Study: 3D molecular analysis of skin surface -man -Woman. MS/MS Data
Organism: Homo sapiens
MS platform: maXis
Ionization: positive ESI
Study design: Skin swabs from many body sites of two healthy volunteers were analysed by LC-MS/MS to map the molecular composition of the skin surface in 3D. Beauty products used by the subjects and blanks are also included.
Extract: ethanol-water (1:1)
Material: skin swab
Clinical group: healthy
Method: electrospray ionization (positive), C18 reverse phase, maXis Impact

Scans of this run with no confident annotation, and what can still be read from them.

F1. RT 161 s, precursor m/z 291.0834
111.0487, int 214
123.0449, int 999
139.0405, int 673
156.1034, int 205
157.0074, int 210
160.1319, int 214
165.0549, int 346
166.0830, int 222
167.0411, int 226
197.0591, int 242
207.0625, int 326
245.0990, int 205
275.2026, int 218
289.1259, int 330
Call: Best ion formula, uncertain: C15H15O6+. Some main peaks are unassigned, so the spectrum may be mixed.

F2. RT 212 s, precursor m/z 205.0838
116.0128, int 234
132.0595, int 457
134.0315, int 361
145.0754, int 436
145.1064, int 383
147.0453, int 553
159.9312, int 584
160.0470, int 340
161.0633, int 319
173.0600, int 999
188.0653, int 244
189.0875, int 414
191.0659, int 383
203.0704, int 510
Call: Best ion formula, uncertain: C12H13O3+. This scan alone may not settle the call. Some main peaks are unassigned, so the spectrum may be mixed.

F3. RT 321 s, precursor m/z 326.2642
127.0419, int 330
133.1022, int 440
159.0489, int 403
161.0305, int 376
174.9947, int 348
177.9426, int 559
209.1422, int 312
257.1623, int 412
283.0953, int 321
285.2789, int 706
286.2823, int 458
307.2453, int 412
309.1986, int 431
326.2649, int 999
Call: Best ion formula, uncertain: C17H37NNaO3+. Another ion of the same compound would help confirm this. Some main peaks are unassigned, so the spectrum may be mixed.

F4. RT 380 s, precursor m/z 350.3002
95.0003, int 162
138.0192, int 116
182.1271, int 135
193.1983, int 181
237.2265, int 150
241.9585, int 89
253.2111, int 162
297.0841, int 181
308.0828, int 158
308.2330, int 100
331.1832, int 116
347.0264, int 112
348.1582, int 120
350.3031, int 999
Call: Best ion formula, uncertain: C20H41NNaO2+. Another ion of the same compound would help confirm this.

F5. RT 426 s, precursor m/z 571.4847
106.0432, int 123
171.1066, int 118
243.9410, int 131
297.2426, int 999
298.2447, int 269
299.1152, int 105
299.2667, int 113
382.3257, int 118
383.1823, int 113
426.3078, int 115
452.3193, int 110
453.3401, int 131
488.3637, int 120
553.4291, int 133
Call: Best ion formula, uncertain: C32H68NaO6+. Another ion of the same compound would help confirm this. Some main peaks are unassigned, so the spectrum may be mixed.

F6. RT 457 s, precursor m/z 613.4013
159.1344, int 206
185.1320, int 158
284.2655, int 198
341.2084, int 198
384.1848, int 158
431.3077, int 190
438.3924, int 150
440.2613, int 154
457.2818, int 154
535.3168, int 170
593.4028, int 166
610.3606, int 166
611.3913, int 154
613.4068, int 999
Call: Best ion formula, uncertain: C35H58NaO7+. Another ion of the same compound would help confirm this. Some main peaks are unassigned, so the spectrum may be mixed.

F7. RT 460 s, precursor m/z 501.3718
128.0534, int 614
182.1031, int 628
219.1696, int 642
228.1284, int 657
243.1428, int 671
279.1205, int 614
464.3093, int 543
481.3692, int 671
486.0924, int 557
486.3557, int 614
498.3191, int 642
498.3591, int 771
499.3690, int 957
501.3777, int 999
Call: Best ion formula, uncertain: C26H54NaO7+. Another ion of the same compound would help confirm this. Some main peaks are unassigned, so the spectrum may be mixed.
